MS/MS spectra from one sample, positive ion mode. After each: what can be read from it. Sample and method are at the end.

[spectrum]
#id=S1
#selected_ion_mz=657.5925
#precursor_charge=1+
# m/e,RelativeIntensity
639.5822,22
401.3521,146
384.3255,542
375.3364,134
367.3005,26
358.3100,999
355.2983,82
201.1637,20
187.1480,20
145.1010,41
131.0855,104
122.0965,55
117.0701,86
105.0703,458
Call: Tentative composition C42H77N2O3+. RT = 13.9 min

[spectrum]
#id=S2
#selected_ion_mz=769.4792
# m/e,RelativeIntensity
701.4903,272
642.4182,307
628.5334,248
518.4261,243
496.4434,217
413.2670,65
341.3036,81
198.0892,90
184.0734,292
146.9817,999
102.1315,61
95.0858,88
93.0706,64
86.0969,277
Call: Low-mass fragments fit 95.0858 C7H11+, 93.0706 C7H9+, 86.0969 C5H12N+. RT = 14.1 min

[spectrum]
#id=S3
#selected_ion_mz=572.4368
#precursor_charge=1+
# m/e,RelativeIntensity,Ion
361.1001,26,
320.2835,27,
274.9589,31,
177.1118,198,C8H17O4+
164.9204,26,
141.1626,49,
133.0860,779,C6H13O3+
131.0695,28,
117.0913,43,C6H13O2+
99.1178,36,
89.0603,999,C4H9O2+
87.0446,102,C4H7O2+
85.1018,413,C6H13+
83.0861,59,C6H11+
Call: [M+NH4]+ of C28H58O10; a weak lead is CCCCCCCCCCOCCOCCOCCOCCOCCOCCOCCOCCOCCO or something close to it. (p = 0.52). RT = 14.2 min.
Chance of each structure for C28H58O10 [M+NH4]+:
  CCCCCCCCCCOCCOCCOCCOCCOCCOCCOCCOCCOCCO 0.32
  CC(C)CCCCCCCOCCOCCOCCOCCOCCOCCOCCOCCOCCO 0.04
  none of these 0.64

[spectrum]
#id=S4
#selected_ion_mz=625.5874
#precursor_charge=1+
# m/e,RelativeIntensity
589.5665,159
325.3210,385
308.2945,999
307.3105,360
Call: Ion formula C38H77N2O4+; adduct and structure open. RT = 14.0 min

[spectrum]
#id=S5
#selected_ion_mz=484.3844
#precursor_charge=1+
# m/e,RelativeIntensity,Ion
467.3585,44,C24H51O8+ (NH3 lost)
327.2006,57,
283.1742,21,
273.2418,25,
185.1898,22,
177.1119,167,C8H17O4+
141.1637,64,C10H21+
133.0859,755,C6H13O3+
117.0913,46,C6H13O2+
99.1174,59,C7H15+
89.0603,999,C4H9O2+
87.0446,46,C4H7O2+
85.1018,413,C6H13+
83.0861,82,C6H11+
Call: [M+NH4]+ of C24H50O8; a weak lead is CCCCCCCCCCOCCOCCOCCOCCOCCOCCOCCO or something close to it. Likely class: Organooxygen compounds. (p = 0.54). RT = 14.3 min.
Chance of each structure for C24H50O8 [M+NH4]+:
  CCCCCCCCCCOCCOCCOCCOCCOCCOCCOCCO 0.54
  none of these 0.46

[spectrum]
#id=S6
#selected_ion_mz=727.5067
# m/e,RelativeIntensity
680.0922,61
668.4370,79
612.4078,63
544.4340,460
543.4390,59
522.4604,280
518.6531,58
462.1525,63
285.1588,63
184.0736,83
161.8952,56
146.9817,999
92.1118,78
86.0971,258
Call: A weak lead: PC 30:1, C38H74NO8P, [M+Na]+. The selected precursor is its M+1 isotope peak. (p = 0.66). RT = 13.9 min

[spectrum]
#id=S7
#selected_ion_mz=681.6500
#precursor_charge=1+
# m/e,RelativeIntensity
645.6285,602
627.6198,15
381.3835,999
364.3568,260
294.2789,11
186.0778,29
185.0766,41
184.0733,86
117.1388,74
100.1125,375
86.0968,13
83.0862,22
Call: Ion formula C42H85N2O4+; adduct and structure open. RT = 14.1 min

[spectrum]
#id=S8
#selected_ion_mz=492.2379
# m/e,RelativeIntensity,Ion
325.1414,87,
288.9222,84,
220.9338,165,
189.0910,161,C12H13O2+
163.0753,999,C10H11O2+
159.0804,250,C11H11O+
147.0800,162,C10H11O+
145.0646,409,C10H9O+
133.0648,834,C9H9O+
121.0651,261,C8H9O+
107.0495,570,C7H7O+
105.0704,430,C8H9+
92.1110,68,
90.9773,172,
Call: C29H34NO6+; most likely C29H30O6 as [M+NH4]+. No structure assigned. Likely class: Benzene and substituted derivatives. (p = 0.99). RT = 14.1 min.
Chance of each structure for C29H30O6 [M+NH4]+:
  c1ccc(OCC2CO2)c(Cc2cccc(Cc3ccccc3OCC3CO3)c2OCC2CO2)c1 0.09
  CC(c1ccc(OCC2CO2)cc1)(c1ccc(OCC2CO2)cc1)c1ccc(OCC2CO2)cc1 0.06
  c1cc(OCC2CO2)ccc1Cc1ccc(Cc2ccc(OCC3CO3)cc2)c(OCC2CO2)c1 0.04
  none of these 0.81

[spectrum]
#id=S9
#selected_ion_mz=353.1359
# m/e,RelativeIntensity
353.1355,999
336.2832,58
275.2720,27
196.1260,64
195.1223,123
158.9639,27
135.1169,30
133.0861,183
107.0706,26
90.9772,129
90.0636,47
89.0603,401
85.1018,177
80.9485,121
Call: Low-mass fragments fit 135.1169 C10H15+, 133.0861 C6H13O3+, 107.0706 C4H11O3+, 89.0603 C4H9O2+, 85.1018 C6H13+. Ranked ion formulas (unconfirmed): C19H22NaO5+ (score 0.10, explains 48%). RT = 13.9 min

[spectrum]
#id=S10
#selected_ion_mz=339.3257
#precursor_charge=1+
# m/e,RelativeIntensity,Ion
265.2524,605,
247.2418,999,
163.1480,560,C12H19+
149.1324,577,C11H17+
139.1117,404,C9H15O+
135.1168,748,C10H15+
125.0962,370,C8H13O+
121.1013,557,C9H13+
109.1015,446,C8H13+
97.1017,696,C7H13+
95.0861,618,C7H11+
85.1018,495,C6H13+
83.0862,690,C6H11+
81.0705,557,C6H9+
Call: Ion formula C22H43O2+; adduct and structure open. (p = 1.00). RT = 14.4 min

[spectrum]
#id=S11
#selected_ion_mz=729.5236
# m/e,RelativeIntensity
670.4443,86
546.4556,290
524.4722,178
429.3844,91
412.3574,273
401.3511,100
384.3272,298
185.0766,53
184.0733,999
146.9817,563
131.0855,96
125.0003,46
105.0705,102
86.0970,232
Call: Low-mass fragments fit 131.0855 C10H11+, 105.0705 C8H9+, 86.0970 C5H12N+. RT = 14.3 min

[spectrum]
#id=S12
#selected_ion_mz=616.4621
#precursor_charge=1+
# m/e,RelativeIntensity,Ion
567.9370,49,
243.1589,42,
177.1122,88,C8H17O4+
136.8766,47,
135.9664,40,
133.0857,686,C6H13O3+
89.0603,999,C4H9O2+
87.0446,72,C4H7O2+
85.1017,382,C6H13+
Call: [M+NH4]+ of C30H62O11; a weak lead is CCCCCCCCCCOCCOCCOCCOCCOCCOCCOCCOCCOCCOCCO or something close to it. (p = 0.52). RT = 14.1 min.
Chance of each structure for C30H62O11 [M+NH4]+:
  CCCCCCCCCCOCCOCCOCCOCCOCCOCCOCCOCCOCCOCCO 0.37
  none of these 0.63

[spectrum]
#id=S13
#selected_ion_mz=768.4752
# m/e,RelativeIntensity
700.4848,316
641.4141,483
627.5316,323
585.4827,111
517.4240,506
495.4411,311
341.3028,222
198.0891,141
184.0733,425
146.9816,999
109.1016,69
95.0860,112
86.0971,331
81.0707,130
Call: Low-mass fragments fit 109.1016 C8H13+, 95.0860 C7H11+, 86.0971 C5H12N+, 81.0707 C6H9+. RT = 14.0 min

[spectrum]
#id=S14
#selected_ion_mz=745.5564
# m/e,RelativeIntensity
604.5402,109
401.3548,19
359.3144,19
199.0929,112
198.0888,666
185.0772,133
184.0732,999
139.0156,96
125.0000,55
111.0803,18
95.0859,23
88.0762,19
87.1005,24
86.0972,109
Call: Ion formula C41H79NO8P+; adduct and structure open. The selected precursor is its M+1 isotope peak. (p = 0.91). RT = 14.3 min

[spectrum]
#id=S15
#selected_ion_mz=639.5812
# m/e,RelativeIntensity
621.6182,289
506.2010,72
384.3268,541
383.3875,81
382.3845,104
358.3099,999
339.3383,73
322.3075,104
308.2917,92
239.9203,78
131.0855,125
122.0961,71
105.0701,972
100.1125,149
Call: Low-mass fragments fit 131.0855 C10H11+, 105.0701 C8H9+, 100.1125 C6H14N+. RT = 13.9 min

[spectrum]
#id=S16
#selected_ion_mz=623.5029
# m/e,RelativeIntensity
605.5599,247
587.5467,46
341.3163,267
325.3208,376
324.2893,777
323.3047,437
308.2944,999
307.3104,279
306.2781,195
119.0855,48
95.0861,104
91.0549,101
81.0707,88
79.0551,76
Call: Low-mass fragments fit 95.0861 C7H11+, 91.0549 C7H7+. RT = 13.9 min

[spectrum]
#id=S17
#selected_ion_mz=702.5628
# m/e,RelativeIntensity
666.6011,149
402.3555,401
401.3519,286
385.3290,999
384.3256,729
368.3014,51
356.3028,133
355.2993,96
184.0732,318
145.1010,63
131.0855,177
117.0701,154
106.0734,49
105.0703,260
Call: Low-mass fragments fit 131.0855 C10H11+, 117.0701 C9H9+, 105.0703 C8H9+. RT = 14.2 min

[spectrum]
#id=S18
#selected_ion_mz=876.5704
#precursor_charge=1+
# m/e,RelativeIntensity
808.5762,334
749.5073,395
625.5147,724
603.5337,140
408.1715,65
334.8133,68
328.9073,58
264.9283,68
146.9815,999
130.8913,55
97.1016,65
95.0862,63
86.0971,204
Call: Low-mass fragments fit 97.1016 C7H13+, 95.0862 C7H11+, 86.0971 C5H12N+. RT = 14.0 min

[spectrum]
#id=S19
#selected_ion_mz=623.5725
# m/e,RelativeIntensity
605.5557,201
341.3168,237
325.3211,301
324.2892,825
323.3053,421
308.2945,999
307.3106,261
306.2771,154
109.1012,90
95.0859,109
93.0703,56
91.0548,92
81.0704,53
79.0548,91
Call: C38H75N2O4+; most likely C38H74N2O4 as [M+H]+. No structure assigned. RT = 13.9 min

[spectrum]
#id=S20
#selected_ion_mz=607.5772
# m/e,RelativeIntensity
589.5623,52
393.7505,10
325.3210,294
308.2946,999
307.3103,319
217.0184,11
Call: C38H75N2O3+; most likely C38H74N2O3 as [M+H]+. No structure assigned. RT = 14.3 min

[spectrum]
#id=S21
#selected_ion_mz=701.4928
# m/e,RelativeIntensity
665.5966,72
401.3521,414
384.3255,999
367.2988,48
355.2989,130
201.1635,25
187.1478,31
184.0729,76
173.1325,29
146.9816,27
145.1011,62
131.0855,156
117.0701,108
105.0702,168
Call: A weak lead: PC 28:0, C36H72NO8P, [M+Na]+. The selected precursor is its M+1 isotope peak. (p = 0.53). RT = 14.0 min

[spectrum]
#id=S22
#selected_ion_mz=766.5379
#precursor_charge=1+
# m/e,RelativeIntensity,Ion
625.5174,999,
515.4607,106,C31H64O3P+
339.2889,896,
184.0732,473,C5H15NO4P+
149.1328,112,C11H17+
146.9818,224,
133.1011,120,C10H13+
121.1013,105,C9H13+
119.0855,126,C9H11+
95.0862,430,C7H11+
93.0703,192,C7H9+
92.1047,110,
91.0549,247,C7H7+
81.0705,329,C6H9+
Call: Ion formula C43H77NO8P+; adduct and structure open. (p = 1.00). RT = 13.9 min

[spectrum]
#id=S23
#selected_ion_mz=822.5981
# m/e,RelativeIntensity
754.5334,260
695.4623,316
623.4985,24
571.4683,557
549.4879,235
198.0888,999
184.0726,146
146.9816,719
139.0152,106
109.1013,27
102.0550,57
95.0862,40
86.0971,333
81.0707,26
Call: Tentative composition C47H85NO8P+. RT = 14.1 min

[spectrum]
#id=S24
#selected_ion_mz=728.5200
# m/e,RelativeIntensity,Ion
728.5202,16,precursor
669.4431,81,
545.4529,252,
523.4691,193,
504.6002,14,
329.6841,13,
184.0733,999,
146.9817,674,C2H5NaO4P+
125.0002,47,
123.1163,17,
95.0859,26,
86.0971,253,C5H12N+
85.1016,17,
81.0707,29,
Call: Tentative composition C38H76NNaO8P+. (p = 0.87). RT = 14.0 min

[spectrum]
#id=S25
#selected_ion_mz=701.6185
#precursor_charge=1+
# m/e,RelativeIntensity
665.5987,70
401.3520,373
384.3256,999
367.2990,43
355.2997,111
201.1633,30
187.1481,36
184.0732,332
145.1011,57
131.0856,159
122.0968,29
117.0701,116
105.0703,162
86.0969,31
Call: Low-mass fragments fit 131.0856 C10H11+, 117.0701 C9H9+, 105.0703 C8H9+. RT = 14.3 min

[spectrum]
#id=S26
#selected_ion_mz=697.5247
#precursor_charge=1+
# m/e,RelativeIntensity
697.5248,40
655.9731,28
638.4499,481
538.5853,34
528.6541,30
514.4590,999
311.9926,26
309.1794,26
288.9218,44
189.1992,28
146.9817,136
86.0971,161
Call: Ion formula C37H75N2NaO6P+; adduct and structure open. RT = 13.9 min

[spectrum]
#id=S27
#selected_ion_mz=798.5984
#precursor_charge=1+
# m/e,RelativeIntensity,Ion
599.5020,20,
431.4041,16,
232.2628,15,
223.1082,11,
207.7639,12,
199.0926,28,
198.0889,999,C6H17NO4P+
184.0732,350,C5H15NO4P+
167.1346,12,
162.9560,15,
146.9814,21,
139.0149,137,
92.1107,24,
86.0971,202,C5H12N+
Call: Tentative composition C45H85NO8P+. RT = 14.2 min

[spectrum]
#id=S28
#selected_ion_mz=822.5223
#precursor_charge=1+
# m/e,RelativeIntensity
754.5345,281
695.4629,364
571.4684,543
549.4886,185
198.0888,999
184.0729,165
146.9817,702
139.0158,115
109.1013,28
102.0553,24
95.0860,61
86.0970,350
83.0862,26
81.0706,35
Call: Low-mass fragments fit 95.0860 C7H11+, 86.0970 C5H12N+. RT = 14.1 min

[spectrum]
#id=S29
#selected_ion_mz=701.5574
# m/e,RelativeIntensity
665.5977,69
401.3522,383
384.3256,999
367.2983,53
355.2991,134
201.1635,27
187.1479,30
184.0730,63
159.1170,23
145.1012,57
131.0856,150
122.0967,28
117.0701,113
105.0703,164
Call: Low-mass fragments fit 145.1012 C11H13+, 131.0856 C10H11+, 117.0701 C9H9+, 105.0703 C8H9+. RT = 13.9 min

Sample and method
Source: Homo sapiens
Instrument: Exactive (Thermo Scientific)
Study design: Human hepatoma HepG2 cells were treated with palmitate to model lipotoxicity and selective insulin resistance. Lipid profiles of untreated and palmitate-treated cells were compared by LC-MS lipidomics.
Run details: strain: HepG2; material: hepatoma cells; extract: chloroform/methanol; treatment: untreated control
Project: MetaboLights MTBLS582 - GNPS Global Analyses of Selective Insulin Resistance in Hepatocytes due to Palmitate Lipotoxicity
